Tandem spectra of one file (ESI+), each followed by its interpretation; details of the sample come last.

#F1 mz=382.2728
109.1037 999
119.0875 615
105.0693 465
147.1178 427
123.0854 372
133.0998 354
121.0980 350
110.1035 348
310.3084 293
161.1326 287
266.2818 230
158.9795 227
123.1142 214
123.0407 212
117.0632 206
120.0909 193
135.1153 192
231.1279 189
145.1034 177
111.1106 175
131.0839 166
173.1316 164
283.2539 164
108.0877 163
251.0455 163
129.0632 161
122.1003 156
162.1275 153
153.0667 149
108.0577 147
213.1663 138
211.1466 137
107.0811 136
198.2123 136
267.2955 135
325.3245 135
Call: By mass alone: 162.1275 C11H16N+, 161.1326 C12H17+, 147.1178 C11H15+, 107.0811 C3H11N2O2+. No confident formula. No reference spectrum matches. Eluted at 2082 s.

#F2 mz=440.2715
101.0238 999 C4H5O3+
117.0156 475
180.9795 473 C4H5O6S+
134.9747 383 C3H3O4S+
100.0114 224
107.0849 191 C8H11+
121.1001 111 C9H13+
119.0859 102 C9H11+
109.0980 91
143.0828 91
197.1312 86 C15H17+
137.0933 84
135.0390 78
135.1147 78
157.1039 77 C9H17S+
165.0913 74 C10H13O2+
102.0220 72
111.0456 72
109.0619 68
123.1095 68
145.0996 68
145.0510 57
319.1873 56
136.9633 53
192.9887 52
159.1160 52 C12H15+
187.0079 50
161.1185 50
133.1065 45
131.0885 43 C7H15S+
149.1233 43
213.1618 41
120.0842 41
162.9648 40
139.0737 38
163.1495 38
Call: Tentatively Docusate, CCCCC(CC)COC(=O)CC(C(=O)OCC(CC)CCCC)S(=O)(=O)O (C20H38O7S, [M+NH4]+). Confidence 0.60. Eluted at 2084 s.
Chance of each structure for C20H38O7S [M+NH4]+: 60% Docusate, CCCCC(CC)COC(=O)CC(C(=O)OCC(CC)CCCC)S(=O)(=O)O; 40% none of these

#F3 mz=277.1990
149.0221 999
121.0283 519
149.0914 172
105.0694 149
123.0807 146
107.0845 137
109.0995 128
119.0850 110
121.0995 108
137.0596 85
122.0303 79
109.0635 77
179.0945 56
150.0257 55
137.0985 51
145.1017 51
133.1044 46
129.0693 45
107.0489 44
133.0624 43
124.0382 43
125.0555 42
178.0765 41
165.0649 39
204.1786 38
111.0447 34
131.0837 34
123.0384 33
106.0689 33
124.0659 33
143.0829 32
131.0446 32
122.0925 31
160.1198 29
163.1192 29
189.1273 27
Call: By mass alone: 145.1017 C11H13+. No confident formula. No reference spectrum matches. Eluted at 2088 s.

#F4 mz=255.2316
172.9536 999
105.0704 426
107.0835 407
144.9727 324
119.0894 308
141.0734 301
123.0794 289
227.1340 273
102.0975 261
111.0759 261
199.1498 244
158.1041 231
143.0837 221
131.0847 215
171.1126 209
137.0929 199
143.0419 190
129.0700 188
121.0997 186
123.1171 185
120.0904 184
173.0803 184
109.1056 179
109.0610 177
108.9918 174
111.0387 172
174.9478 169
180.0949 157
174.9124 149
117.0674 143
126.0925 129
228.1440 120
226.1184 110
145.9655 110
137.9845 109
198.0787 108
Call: Tentative composition C16H31O2+. The call may need more than this one scan. Some main peaks are unassigned, so the spectrum may be mixed. Eluted at 2092 s.

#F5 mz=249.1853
133.0648 999 C9H9O+
117.0723 405
105.0714 300
118.0774 194
134.0773 126
145.0954 111
129.0665 102
123.0832 95
108.0729 95
120.0877 89
118.0427 86
208.1113 84
103.0479 82
161.0949 79 C11H13O+ (loss of C5H12O)
127.0603 66
119.0736 63
131.0761 60
189.0660 59
116.0636 48
165.0680 46
115.0506 45
134.1153 42
133.1714 42
208.1472 42
194.0599 41
156.1003 41
128.0541 40
148.0865 39
121.1047 37
106.0797 36
125.0289 35
233.0818 34
194.0989 34
119.0479 32
118.1352 30
138.0975 29
Call: Ion C16H25O2+, likely [M+H]+ of C16H24O2; structure open. Confidence 0.84. Eluted at 2102 s.

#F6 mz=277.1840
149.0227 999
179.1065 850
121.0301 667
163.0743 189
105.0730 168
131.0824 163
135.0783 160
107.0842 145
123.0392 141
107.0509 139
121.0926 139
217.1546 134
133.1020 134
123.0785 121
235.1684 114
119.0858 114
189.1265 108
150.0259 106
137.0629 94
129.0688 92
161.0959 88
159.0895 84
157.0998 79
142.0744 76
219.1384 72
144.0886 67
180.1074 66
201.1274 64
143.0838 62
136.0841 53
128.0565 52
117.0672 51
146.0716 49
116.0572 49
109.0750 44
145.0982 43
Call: No confident formula. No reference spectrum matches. Eluted at 2111 s.

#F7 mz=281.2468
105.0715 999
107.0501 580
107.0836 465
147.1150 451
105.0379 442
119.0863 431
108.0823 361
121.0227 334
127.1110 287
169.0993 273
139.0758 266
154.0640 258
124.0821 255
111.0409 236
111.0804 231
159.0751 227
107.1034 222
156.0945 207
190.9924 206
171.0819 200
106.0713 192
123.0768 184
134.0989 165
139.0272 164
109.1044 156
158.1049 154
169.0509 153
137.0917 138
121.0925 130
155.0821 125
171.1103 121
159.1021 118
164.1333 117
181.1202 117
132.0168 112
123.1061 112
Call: Tentative composition C18H33O2+. Some main peaks are unassigned, so the spectrum may be mixed. Eluted at 2115 s.

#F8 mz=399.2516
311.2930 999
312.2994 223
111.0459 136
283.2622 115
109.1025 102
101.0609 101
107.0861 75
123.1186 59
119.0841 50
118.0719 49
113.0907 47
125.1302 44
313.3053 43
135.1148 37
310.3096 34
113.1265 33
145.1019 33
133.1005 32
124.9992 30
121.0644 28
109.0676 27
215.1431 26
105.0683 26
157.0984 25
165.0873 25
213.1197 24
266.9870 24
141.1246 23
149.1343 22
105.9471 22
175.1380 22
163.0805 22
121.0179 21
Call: By mass alone: 107.0861 C8H11+, 101.0609 C5H9O2+. No confident formula. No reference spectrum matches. Eluted at 2118 s.

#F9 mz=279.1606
149.0235 999 C8H5O3+
121.0281 463 C7H5O2+
150.0265 113
122.0316 41
Call: Ion C16H23O4+, likely [M+H]+ of C16H22O4; structure open. Likely class: Benzene and substituted derivatives. Confidence 0.99. Eluted at 2122 s.
Chance of each structure for C16H22O4 [M+H]+: 30% Dibutyl phthalate, CCCCOC(=O)c1ccccc1C(=O)OCCCC; 15% Diisobutyl phthalate, CC(C)COC(=O)c1ccccc1C(=O)OCC(C)C; 3% MEHP, CCCCC(CC)COC(=O)c1ccccc1C(=O)O; 52% none of these

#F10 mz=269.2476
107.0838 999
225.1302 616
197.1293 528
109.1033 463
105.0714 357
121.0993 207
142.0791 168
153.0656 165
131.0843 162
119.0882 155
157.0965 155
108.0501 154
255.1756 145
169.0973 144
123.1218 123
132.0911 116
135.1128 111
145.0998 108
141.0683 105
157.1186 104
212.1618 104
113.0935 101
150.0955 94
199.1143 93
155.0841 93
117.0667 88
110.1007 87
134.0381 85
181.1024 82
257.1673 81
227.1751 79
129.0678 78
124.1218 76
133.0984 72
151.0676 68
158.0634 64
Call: Composition C17H33O2+; not identified further. A better scan would help confirm this. Some main peaks are unassigned, so the spectrum may be mixed. Eluted at 2124 s.

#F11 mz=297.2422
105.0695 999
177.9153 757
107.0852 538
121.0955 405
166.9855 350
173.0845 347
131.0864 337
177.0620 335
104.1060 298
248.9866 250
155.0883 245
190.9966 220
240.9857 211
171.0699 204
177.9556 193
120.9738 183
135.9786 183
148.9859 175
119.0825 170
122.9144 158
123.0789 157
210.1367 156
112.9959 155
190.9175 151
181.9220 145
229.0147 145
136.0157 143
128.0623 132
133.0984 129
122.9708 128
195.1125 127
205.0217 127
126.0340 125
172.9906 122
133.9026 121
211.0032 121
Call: Tentative composition C18H33O3+. Some main peaks are unassigned, so the spectrum may be mixed. Eluted at 2138 s.

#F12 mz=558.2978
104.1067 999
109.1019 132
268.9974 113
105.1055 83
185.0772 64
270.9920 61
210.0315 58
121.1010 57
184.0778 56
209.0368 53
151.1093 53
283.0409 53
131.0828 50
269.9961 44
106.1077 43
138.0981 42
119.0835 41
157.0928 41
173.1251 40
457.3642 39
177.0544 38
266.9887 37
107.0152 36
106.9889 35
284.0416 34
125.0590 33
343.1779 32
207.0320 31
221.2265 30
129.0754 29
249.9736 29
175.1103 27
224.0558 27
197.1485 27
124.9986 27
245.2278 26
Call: By mass alone: 121.1010 C9H13+, 109.1019 C8H13+, 104.1067 C5H14NO+. Often a marker: 104.1067 (choline); isomers are possible. No confident formula. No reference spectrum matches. Eluted at 2159 s.

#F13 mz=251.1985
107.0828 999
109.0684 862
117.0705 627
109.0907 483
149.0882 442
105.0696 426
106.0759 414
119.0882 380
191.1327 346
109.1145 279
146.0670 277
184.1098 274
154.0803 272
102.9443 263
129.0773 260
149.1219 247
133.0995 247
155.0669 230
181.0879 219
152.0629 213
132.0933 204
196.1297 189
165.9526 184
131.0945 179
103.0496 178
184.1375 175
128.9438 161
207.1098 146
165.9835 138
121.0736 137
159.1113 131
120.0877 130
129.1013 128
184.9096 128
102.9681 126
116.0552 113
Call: By mass alone: 105.0696 C8H9+. No confident formula. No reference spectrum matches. Eluted at 2160 s.

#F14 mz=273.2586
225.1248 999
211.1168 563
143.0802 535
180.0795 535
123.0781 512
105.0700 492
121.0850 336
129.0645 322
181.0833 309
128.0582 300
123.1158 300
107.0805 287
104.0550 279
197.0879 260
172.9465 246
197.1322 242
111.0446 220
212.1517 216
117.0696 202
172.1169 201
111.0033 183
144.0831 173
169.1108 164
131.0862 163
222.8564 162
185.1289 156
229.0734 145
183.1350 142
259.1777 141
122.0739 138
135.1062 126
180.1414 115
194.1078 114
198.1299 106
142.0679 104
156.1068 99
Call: By mass alone: 131.0862 C10H11+, 117.0696 C9H9+, 105.0700 C8H9+. No confident formula. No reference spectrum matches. Eluted at 2165 s.

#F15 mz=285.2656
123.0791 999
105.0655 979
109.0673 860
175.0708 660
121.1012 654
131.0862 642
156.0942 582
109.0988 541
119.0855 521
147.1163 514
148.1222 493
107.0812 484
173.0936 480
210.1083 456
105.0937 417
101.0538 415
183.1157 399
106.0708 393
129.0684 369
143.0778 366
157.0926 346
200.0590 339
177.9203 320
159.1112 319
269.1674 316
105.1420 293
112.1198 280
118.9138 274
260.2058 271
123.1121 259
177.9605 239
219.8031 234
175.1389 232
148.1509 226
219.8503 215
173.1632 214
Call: No confident formula. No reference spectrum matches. Eluted at 2181 s.

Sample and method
Listed for the study as a whole: rat, mouse
Instrument: 6530 QTOF/MS
Preparation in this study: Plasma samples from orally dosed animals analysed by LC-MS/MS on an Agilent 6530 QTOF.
Sample metadata: material: plasma; time: 4 h
Project: sildenafil oral dosing in vivo data at rat, mouse
